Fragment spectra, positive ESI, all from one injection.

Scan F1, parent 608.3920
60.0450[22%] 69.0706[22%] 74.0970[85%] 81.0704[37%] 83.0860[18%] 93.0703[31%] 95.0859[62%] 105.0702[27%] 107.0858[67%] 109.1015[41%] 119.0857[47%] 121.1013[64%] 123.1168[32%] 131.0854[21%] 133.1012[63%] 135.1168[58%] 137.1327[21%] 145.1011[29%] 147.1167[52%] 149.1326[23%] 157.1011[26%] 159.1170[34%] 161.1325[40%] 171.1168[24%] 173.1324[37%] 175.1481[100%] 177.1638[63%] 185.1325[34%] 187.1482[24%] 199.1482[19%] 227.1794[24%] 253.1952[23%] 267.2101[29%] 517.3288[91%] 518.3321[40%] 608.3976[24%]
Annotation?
Ion formula probably C35H55NNaO6+. Another ion of the same compound would help confirm this. Confidence 0.54. Eluted at 9.7 min.
Fragment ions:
- 608.3976 C35H55NNaO6+ (precursor)
- 517.3288 C32H46NaO4+ (loss of C3H9NO2)
- 253.1952 C19H25+
- 227.1794 C17H23+
- 199.1482 C15H19+
- 187.1482 C14H19+
- 185.1325 C14H17+
- 177.1638 C13H21+
- 175.1481 C13H19+
- 173.1324 C13H17+
- 171.1168 C13H15+
- 161.1325 C12H17+
- 159.1170 C12H15+
- 157.1011 C12H13+
- 149.1326 C11H17+
- 147.1167 C11H15+
- 145.1011 C11H13+
- 137.1327 C10H17+
- 135.1168 C10H15+
- 131.0854 C10H11+
- 123.1168 C9H15+
- 119.0857 C9H11+
- 109.1015 C8H13+
- 107.0858 C8H11+
- 105.0702 C8H9+
- 95.0859 C7H11+
- 93.0703 C7H9+
- 83.0860 C6H11+
- 81.0704 C6H9+
- 74.0970 C4H12N+
- 69.0706 C5H9+
- 60.0450 C2H6NO+

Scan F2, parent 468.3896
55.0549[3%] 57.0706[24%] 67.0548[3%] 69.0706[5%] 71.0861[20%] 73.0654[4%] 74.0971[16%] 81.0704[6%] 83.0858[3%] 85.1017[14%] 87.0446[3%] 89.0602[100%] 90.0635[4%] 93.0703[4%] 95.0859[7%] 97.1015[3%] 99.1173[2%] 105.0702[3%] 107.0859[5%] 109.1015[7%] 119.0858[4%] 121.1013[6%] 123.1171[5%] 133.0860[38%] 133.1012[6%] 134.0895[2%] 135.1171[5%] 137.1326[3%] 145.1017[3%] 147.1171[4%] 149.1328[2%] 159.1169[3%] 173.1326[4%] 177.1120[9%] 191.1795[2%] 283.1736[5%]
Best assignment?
C24H54NO7+; most likely C24H50O7 as [M+NH4]+. No structure assigned. Confidence 0.73. Eluted at 9.7 min.
Fragment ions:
- 173.1326 C13H17+
- 135.1171 C10H15+
- 123.1171 C9H15+
- 109.1015 C8H13+
- 107.0859 C8H11+
- 95.0859 C7H11+
- 85.1017 C6H13+
- 81.0704 C6H9+
- 73.0654 C4H9O+
- 71.0861 C5H11+
- 69.0706 C5H9+
- 57.0706 C4H9+
Chance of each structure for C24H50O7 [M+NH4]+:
- Hexaethylene glycol monododecyl ether, CCCCCCCCCCCCOCCOCCOCCOCCOCCOCCO (52%)
- something else (48%)

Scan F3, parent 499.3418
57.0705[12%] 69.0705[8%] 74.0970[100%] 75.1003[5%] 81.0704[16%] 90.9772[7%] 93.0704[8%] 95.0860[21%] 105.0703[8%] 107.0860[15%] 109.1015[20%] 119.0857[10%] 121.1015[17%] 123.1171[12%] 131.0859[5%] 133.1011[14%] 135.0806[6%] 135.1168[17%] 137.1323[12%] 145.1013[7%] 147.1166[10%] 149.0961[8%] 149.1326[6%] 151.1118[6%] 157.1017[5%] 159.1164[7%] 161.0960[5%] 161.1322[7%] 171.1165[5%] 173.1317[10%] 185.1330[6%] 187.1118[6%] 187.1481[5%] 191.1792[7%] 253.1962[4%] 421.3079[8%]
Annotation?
C31H47O5+; most likely C31H46O5 as [M+H]+. No structure assigned. Confidence 0.82. Eluted at 9.7 min.
Fragment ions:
- 253.1962 C19H25+
- 191.1792 C14H23+
- 187.1481 C14H19+
- 187.1118 C13H15O+
- 185.1330 C14H17+
- 171.1165 C13H15+
- 161.1322 C12H17+
- 161.0960 C11H13O+
- 159.1164 C12H15+
- 157.1017 C12H13+
- 151.1118 C10H15O+
- 149.1326 C11H17+
- 149.0961 C10H13O+
- 147.1166 C11H15+
- 145.1013 C11H13+
- 137.1323 C10H17+
- 135.1168 C10H15+
- 135.0806 C9H11O+
- 131.0859 C10H11+
- 123.1171 C9H15+
- 119.0857 C9H11+
- 109.1015 C8H13+
- 107.0860 C8H11+
- 105.0703 C8H9+
- 95.0860 C7H11+
- 93.0704 C7H9+
- 81.0704 C6H9+
- 69.0705 C5H9+
- 57.0705 C4H9+

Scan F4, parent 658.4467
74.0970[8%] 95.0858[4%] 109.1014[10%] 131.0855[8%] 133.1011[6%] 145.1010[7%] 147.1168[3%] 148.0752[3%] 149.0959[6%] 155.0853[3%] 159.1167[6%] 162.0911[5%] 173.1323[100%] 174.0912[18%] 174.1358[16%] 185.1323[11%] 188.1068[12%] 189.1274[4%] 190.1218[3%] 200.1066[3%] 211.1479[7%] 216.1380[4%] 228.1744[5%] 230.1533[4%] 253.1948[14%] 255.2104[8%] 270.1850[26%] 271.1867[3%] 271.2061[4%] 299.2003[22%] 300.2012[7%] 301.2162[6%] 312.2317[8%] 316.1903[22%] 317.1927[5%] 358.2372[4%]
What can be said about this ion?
Formula candidates: C42H60NO5+ (score 0.61, explains 91%). If C42H60NO5+: main product ions: 358.2372 C22H32NO3+, 316.1903 C19H26NO3+, 312.2317 C21H30NO+, 301.2162 C20H29O2+, 299.2003 C20H27O2+, 271.2061 C19H27O+, 270.1850 C18H24NO+, 255.2104 C19H27+, 253.1948 C19H25+, 228.1744 C16H22N+, 216.1380 C14H18NO+, 211.1479 C16H19+, 189.1274 C13H17O+, 188.1068 C12H14NO+, 185.1323 C14H17+, 174.0912 C11H12NO+, 173.1323 C13H17+, 162.0911 C10H12NO+, 159.1167 C12H15+, 149.0959 C10H13O+, 145.1010 C11H13+, 131.0855 C10H11+, 109.1014 C8H13+, 95.0858 C7H11+, 74.0970 C4H12N+. Eluted at 9.7 min.

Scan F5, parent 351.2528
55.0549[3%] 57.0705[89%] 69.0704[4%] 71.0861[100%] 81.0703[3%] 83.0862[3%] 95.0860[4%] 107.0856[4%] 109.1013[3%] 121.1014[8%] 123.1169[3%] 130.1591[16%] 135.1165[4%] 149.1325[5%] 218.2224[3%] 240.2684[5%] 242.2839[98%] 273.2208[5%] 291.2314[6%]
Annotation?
[M+H]+ of C21H34O4; a weak lead is C=C1CCC2C(C)(C(=O)OC)CCCC2(C)C1CCC(C)CC(=O)O or something close to it. Confidence 0.50. Eluted at 9.7 min.
Fragment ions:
- 291.2314 C19H31O2+ (loss of C2H4O2)
- 273.2208 C19H29O+ (loss of C2H6O3)
- 149.1325 C11H17+
- 71.0861 C5H11+
- 57.0705 C4H9+

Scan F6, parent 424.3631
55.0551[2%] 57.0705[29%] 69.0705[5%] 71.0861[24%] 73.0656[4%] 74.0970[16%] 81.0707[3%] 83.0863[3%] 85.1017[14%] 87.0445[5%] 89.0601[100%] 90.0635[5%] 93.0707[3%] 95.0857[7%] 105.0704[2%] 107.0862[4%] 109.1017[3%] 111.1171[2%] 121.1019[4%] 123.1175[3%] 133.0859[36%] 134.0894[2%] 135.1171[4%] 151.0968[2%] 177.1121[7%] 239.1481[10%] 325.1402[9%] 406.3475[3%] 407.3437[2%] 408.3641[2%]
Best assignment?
[M+NH4]+ of C22H46O6; a weak lead is Laureth-5, CCCCCCCCCCCCOCCOCCOCCOCCOCCO or something close to it. Confidence 0.66. Eluted at 9.7 min.
Fragment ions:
- 135.1171 C10H15+
- 95.0857 C7H11+
- 87.0445 C4H7O2+
- 85.1017 C6H13+
- 73.0656 C4H9O+
- 71.0861 C5H11+
- 69.0705 C5H9+
- 57.0705 C4H9+
Chance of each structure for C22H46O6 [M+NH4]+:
- Laureth-5, CCCCCCCCCCCCOCCOCCOCCOCCOCCO (66%)
- CCCCCC(C)CCCCCOCCOCCOCCOCCOCCO (7%)
- CCCCCCCCC(C)CCOCCOCCOCCOCCOCCO (6%)
- CCCCCCC(C)CCCCOCCOCCOCCOCCOCCO (3%)
- something else (18%)

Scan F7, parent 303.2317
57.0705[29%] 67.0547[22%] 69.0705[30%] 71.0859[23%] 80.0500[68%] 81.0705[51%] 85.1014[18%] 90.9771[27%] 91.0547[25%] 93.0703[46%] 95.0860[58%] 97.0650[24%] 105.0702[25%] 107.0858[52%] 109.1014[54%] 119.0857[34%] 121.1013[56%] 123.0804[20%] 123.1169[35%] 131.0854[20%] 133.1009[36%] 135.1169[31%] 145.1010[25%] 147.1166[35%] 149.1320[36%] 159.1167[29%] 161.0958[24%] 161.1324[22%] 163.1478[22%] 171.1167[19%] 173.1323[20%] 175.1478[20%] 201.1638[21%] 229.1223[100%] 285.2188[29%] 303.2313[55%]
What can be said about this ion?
The ion is C20H31O2+. Confidence 1.00. Eluted at 9.7 min.
Fragment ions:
- 303.2313 C20H31O2+ (precursor)
- 201.1638 C15H21+ (loss of C5H10O2)
- 175.1478 C13H19+ (loss of C7H12O2)
- 173.1323 C13H17+ (loss of C7H14O2)
- 171.1167 C13H15+ (loss of C7H16O2)
- 163.1478 C12H19+ (loss of C8H12O2)
- 161.1324 C12H17+ (loss of C8H14O2)
- 161.0958 C11H13O+ (loss of C9H18O)
- 159.1167 C12H15+ (loss of C8H16O2)
- 149.1320 C11H17+ (loss of C9H14O2)
- 147.1166 C11H15+ (loss of C9H16O2)
- 145.1010 C11H13+ (loss of C9H18O2)
- 135.1169 C10H15+ (loss of C10H16O2)
- 131.0854 C10H11+ (loss of C10H20O2)
- 123.1169 C9H15+ (loss of C11H16O2)
- 123.0804 C8H11O+ (loss of C12H20O)
- 119.0857 C9H11+ (loss of C11H20O2)
- 109.1014 C8H13+ (loss of C12H18O2)
- 107.0858 C8H11+ (loss of C12H20O2)
- 105.0702 C8H9+ (loss of C12H22O2)
- 97.0650 C6H9O+
- 95.0860 C7H11+
- 93.0703 C7H9+
- 91.0547 C7H7+
- 85.1014 C6H13+
- 81.0705 C6H9+
- 71.0859 C5H11+
- 69.0705 C5H9+
- 67.0547 C5H7+
- 57.0705 C4H9+
Chance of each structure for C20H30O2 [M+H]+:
- C=CC1(C)C=C2CCC3C(C)(C(=O)O)CCCC3(C)C2CC1 (39%)
- C=CC1(C)CCC2C(=CCC3C(C)(OC=O)CCCC23C)C1 (6%)
- something else (55%)

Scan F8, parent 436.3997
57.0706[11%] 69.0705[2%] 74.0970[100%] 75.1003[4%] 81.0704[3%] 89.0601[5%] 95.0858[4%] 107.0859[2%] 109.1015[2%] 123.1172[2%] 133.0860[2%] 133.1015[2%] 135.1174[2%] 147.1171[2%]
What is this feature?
The ion is C24H54NO5+. Likely class: Organooxygen compounds. This scan alone may not settle the call. Confidence 0.96. Eluted at 9.7 min.
Fragment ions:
- 57.0706 C4H9+

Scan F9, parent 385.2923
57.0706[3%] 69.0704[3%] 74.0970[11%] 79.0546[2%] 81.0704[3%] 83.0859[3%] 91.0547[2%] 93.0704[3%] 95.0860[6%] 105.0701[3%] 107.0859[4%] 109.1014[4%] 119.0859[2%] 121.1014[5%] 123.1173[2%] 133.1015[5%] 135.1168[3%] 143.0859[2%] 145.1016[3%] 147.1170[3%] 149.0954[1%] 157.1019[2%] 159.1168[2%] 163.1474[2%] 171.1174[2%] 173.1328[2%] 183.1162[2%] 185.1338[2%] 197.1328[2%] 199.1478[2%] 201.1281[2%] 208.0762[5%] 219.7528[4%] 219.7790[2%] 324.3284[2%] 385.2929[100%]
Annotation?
C20H42NaO5+; most likely C20H42O5 as [M+Na]+. No structure assigned. Another ion of the same compound would help confirm this. Confidence 0.72. Eluted at 9.7 min.
Fragment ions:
- 385.2929 C20H42NaO5+ (precursor)
- 173.1328 C13H17+
- 163.1474 C12H19+
- 159.1168 C12H15+
- 149.0954 C10H13O+
- 147.1170 C11H15+
- 145.1016 C11H13+
- 135.1168 C10H15+
- 123.1173 C9H15+
- 119.0859 C9H11+
- 109.1014 C8H13+
- 107.0859 C8H11+
- 105.0701 C8H9+
- 95.0860 C7H11+
- 93.0704 C7H9+
- 91.0547 C7H7+
- 83.0859 C6H11+
- 81.0704 C6H9+
- 79.0546 C6H7+
- 69.0704 C5H9+
- 57.0706 C4H9+

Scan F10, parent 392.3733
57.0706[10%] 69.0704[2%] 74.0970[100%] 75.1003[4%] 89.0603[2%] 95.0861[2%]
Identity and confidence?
Ion formula probably C22H50NO4+. Confidence 0.61. Eluted at 9.7 min.
Fragment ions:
- 57.0706 C4H9+

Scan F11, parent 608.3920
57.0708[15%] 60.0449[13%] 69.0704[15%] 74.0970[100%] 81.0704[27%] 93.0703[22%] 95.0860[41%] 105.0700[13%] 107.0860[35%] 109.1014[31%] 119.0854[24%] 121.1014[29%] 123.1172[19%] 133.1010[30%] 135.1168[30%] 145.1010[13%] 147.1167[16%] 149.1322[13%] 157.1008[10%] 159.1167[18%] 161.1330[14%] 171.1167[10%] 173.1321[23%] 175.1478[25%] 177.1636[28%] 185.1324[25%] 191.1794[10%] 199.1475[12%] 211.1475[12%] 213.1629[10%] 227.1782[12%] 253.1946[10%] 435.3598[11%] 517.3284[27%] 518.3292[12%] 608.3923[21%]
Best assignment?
Formula candidates: C30H59NO9P+ (score 0.71, explains 87%). Top candidate: [M+H]+ of C30H58NO9P. If C30H59NO9P+: peaks explained: 517.3284 C27H50O7P+, 435.3598 C24H52O4P+, 253.1946 C19H25+, 211.1475 C16H19+, 199.1475 C15H19+, 191.1794 C14H23+, 185.1324 C14H17+, 177.1636 C13H21+, 175.1478 C13H19+, 173.1321 C13H17+, 171.1167 C13H15+, 161.1330 C12H17+, 159.1167 C12H15+, 157.1008 C12H13+, 149.1322 C11H17+, 147.1167 C11H15+, 145.1010 C11H13+, 135.1168 C10H15+, 123.1172 C9H15+, 119.0854 C9H11+, 109.1014 C8H13+, 107.0860 C8H11+, 105.0700 C8H9+, 95.0860 C7H11+, 93.0703 C7H9+, 81.0704 C6H9+, 74.0970 C4H12N+, 69.0704 C5H9+, 60.0449 C2H6NO+, 57.0708 C4H9+. Eluted at 9.8 min.

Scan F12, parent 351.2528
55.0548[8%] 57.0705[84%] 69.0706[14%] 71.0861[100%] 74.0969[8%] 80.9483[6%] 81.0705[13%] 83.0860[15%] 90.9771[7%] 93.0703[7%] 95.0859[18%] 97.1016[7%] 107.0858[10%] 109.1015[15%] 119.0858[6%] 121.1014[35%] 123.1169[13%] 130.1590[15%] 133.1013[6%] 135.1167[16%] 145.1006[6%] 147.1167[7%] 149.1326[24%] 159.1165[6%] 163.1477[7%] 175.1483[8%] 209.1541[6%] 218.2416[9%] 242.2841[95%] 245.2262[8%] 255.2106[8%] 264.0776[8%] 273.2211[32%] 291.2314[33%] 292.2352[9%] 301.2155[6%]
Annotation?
[M+H]+ of C21H34O4; a weak lead is C=C1CCC2C(C)(C(=O)OC)CCCC2(C)C1CCC(C)CC(=O)O or something close to it. Confidence 0.50. Eluted at 9.8 min.
Fragment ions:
- 291.2314 C19H31O2+ (loss of C2H4O2)
- 273.2211 C19H29O+ (loss of C2H6O3)
- 255.2106 C19H27+ (loss of C2H8O4)
- 245.2262 C18H29+ (loss of C3H6O4)
- 209.1541 C13H21O2+ (loss of C8H14O2)
- 175.1483 C13H19+ (loss of C8H16O4)
- 163.1477 C12H19+ (loss of C9H16O4)
- 159.1165 C12H15+ (loss of C9H20O4)
- 149.1326 C11H17+
- 147.1167 C11H15+
- 145.1006 C11H13+
- 135.1167 C10H15+
- 123.1169 C9H15+
- 119.0858 C9H11+
- 109.1015 C8H13+
- 107.0858 C8H11+
- 97.1016 C7H13+
- 95.0859 C7H11+
- 93.0703 C7H9+
- 83.0860 C6H11+
- 81.0705 C6H9+
- 71.0861 C5H11+
- 69.0706 C5H9+
- 57.0705 C4H9+
- 55.0548 C4H7+

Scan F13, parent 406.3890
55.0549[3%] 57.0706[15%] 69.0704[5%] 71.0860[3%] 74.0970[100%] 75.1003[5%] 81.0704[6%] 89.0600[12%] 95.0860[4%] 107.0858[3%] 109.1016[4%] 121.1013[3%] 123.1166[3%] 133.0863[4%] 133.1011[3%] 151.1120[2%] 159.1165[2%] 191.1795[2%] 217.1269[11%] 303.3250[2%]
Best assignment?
Ion formula probably C23H52NO4+. Confidence 0.78. Eluted at 9.8 min.
Fragment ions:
- 95.0860 C7H11+
- 81.0704 C6H9+
- 69.0704 C5H9+
- 57.0706 C4H9+

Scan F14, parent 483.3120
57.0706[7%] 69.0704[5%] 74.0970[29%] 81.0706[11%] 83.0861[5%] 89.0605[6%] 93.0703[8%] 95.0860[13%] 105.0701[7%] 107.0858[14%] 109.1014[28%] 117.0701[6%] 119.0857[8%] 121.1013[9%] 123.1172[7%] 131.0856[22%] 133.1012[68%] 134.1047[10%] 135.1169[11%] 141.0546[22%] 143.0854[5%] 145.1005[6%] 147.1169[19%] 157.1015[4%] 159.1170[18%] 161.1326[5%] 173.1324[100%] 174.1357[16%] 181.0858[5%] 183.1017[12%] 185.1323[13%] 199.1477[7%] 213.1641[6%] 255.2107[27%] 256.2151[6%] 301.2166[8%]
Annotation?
Small ions: 173.1324 C13H17+, 161.1326 C12H17+, 159.1170 C12H15+, 147.1169 C11H15+, 141.0546 C7H9O3+, 135.1169 C10H15+, 131.0856 C10H11+, 123.1172 C9H15+, 119.0857 C9H11+, 117.0701 C9H9+, 109.1014 C8H13+, 107.0858 C8H11+, 105.0701 C8H9+, 95.0860 C7H11+, 93.0703 C7H9+, 74.0970 C4H12N+, 69.0704 C5H9+. Eluted at 9.8 min.

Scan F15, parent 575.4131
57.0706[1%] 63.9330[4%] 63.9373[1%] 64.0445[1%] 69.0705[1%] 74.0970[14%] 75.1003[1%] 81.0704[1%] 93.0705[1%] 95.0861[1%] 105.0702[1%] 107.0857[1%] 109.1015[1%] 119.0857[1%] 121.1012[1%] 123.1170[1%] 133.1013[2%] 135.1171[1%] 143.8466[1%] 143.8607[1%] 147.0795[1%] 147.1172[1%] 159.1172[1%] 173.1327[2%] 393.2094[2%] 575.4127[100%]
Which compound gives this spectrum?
Ion formula probably C29H60NaO9+. Another ion of the same compound would help confirm this. Eluted at 9.8 min.

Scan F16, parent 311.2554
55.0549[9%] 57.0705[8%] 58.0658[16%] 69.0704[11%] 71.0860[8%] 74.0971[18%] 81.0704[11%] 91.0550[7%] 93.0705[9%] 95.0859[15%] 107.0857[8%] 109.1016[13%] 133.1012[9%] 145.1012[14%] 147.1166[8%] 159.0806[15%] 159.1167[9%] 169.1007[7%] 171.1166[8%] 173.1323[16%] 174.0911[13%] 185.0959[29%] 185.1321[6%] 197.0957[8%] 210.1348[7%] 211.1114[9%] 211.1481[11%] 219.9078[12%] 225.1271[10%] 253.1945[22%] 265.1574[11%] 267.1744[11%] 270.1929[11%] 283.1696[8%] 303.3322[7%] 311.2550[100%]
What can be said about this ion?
The ion is C17H36NaO3+. Another ion of the same compound would help confirm this. Eluted at 9.8 min.

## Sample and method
Source given for the study: environmental samples
MS platform: Q Exactive HF
Preparation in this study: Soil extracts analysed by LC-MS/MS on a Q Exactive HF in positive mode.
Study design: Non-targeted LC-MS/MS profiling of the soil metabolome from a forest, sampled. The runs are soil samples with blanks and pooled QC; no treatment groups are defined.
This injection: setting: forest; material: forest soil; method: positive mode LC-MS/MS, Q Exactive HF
Data set: Tuebingen Forest Soil Meta-Metabolome
Accession: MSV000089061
